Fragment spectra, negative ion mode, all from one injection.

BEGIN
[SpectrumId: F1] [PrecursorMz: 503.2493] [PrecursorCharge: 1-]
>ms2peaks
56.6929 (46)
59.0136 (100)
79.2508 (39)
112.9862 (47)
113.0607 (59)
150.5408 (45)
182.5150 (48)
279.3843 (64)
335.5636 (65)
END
Tentative composition C24H39O11-. This ion alone may not settle the call. Much of the strong signal is not assigned to this ion. The spectrum may be mixed. Elutes at 604 s. CE 30.

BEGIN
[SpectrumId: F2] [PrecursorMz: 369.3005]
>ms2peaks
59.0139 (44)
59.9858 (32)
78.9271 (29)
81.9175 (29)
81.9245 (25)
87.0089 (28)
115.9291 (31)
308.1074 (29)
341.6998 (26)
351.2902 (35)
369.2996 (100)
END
Tentative composition C22H41O4-. The spectrum may be mixed. Elutes at 604 s. CE 30.

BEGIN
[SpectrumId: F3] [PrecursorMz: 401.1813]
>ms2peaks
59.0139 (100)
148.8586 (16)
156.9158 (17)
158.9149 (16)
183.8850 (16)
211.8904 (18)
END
Tentative composition C19H29O9-. (p = 0.65) The spectrum may be mixed. Elutes at 605 s. CE 30.
Fragment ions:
  59.0139: C2H3O2-

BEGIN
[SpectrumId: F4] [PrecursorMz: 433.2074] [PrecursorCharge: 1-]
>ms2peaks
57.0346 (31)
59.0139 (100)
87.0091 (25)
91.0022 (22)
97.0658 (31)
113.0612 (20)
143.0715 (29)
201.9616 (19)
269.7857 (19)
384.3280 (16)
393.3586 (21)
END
Tentative composition C20H33O10-. (p = 0.65) The spectrum may be mixed. Elutes at 605 s. CE 30.
Fragment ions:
  57.0346: C3H5O-
  59.0139: C2H3O2-
  87.0091: C3H3O3-
  97.0658: C6H9O-
  113.0612: C6H9O2-
  143.0715: C7H11O3-

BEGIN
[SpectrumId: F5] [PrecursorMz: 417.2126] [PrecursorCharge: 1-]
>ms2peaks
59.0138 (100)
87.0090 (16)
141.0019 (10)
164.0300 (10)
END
Tentative composition C20H33O9-. (p = 0.72). Elutes at 605 s. CE 30.
Fragment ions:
  59.0138: C2H3O2-
  87.0090: C3H3O3-

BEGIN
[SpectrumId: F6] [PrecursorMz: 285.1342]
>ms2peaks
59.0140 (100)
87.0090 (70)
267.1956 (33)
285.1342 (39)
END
Tentative composition C14H21O6-. (p = 0.57) The spectrum may be mixed. Elutes at 605 s. CE 30.
Fragment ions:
  59.0140: C2H3O2-
  87.0090: C3H3O3-
  285.1342: C14H21O6- precursor

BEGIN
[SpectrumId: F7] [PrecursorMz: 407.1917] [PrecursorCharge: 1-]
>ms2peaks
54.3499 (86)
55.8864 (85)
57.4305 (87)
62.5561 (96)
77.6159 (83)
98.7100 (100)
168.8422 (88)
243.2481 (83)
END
Tentative composition C18H31O10-. A better scan would help confirm this. Much of the strong signal is not assigned to this ion. Elutes at 605 s. CE 30.

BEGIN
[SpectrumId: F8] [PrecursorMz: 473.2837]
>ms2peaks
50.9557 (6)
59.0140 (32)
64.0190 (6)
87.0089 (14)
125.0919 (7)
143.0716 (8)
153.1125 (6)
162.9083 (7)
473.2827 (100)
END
Candidate ion formulas, none certain: C27H41N2O3S-, score 0.46. The spectrum may be mixed. Elutes at 606 s. CE 30.

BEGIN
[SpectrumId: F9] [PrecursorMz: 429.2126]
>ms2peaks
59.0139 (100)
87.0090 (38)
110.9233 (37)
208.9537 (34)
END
Composition C21H33O9-; not identified further. A better scan would help confirm this. (p = 0.97) The spectrum may be mixed. Elutes at 606 s. CE 30.
Fragment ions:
  59.0139: C2H3O2-
  87.0090: C3H3O3-

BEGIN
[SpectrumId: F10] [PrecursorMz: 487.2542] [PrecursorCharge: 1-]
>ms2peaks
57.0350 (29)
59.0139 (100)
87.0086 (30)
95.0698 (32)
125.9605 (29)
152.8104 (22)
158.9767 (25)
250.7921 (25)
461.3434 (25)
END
Tentative composition C24H39O10-. (p = 0.65) The spectrum may be mixed. Elutes at 606 s. CE 30.
Fragment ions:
  57.0350: C3H5O-
  59.0139: C2H3O2-
  87.0086: C3H3O3-

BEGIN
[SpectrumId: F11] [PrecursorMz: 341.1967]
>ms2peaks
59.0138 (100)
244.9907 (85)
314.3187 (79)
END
Tentative composition C18H29O6-. The spectrum may be mixed. Elutes at 606 s. CE 30.

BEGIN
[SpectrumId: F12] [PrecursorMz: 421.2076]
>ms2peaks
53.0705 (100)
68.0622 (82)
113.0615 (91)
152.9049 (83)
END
Tentative composition C19H33O10-. A better scan would help confirm this. Much of the strong signal is not assigned to this ion. Elutes at 606 s. CE 30.

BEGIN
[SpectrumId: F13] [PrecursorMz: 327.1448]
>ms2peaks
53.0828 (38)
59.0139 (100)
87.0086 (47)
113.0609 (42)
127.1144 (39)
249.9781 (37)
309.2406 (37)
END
Tentative composition C16H23O7-. A better scan would help confirm this. (p = 0.83) The spectrum may be mixed. Elutes at 606 s. CE 30.
Fragment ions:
  59.0139: C2H3O2-
  87.0086: C3H3O3-
  113.0609: C6H9O2-

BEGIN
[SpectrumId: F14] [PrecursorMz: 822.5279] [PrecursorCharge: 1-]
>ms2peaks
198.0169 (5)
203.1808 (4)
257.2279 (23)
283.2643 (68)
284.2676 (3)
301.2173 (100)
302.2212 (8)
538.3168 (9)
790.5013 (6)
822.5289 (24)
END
Ion C45H77NO10P-, likely [M-H]- of C45H78NO10P; structure open. Class: Glycerophospholipids. (p = 0.82). Elutes at 607 s. CE 30.
Candidates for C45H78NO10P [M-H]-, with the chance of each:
  CCC=CCC=CCC=CCC=CCC=CCCCC(=O)OC(COC(=O)CCCCCCCCCCCCCCCCC)COP(=O)(O)OCCNC(=O)OC (in silico) (10%)
  other (90%)
Fragment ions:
  198.0169: C4H9NO6P-
  203.1808: C15H23-
  257.2279: C19H29-
  283.2643: C18H35O2-
  301.2173: C20H29O2-
  790.5013: C44H73NO9P-
  822.5289: C45H77NO10P- precursor

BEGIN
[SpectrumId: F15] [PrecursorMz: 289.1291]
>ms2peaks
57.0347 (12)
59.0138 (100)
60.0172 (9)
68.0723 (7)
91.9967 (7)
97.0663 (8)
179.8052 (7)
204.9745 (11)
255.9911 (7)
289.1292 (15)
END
Tentative composition C13H21O7-. A better scan would help confirm this. (p = 0.87) The spectrum may be mixed. Elutes at 607 s. CE 30.
Fragment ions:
  57.0347: C3H5O-
  59.0138: C2H3O2-
  97.0663: C6H9O-
  289.1292: C13H21O7- precursor

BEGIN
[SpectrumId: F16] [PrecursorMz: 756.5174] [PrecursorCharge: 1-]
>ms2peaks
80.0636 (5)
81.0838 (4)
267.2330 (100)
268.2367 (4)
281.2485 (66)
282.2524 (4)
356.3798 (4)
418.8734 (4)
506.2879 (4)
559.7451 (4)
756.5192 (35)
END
Tentative composition C41H75NO9P-. A better scan would help confirm this. (p = 0.71). Elutes at 607 s. CE 30.
Fragment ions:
  267.2330: C17H31O2-
  281.2485: C18H33O2-
  756.5192: C41H75NO9P- precursor

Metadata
Sample origin: Caenorhabditis elegans
Mass spectrometer: Thermo Orbitrap ID-X Tribrid
This injection: method: negative mode lipidomics, C18; time: day 1 adult; genotype: osm-8(dr170) mutant; medium: NGM plates with OP50, 51 mM NaCl; material: whole worms (day 1 adults); sample source: C.Elegans tissue
Data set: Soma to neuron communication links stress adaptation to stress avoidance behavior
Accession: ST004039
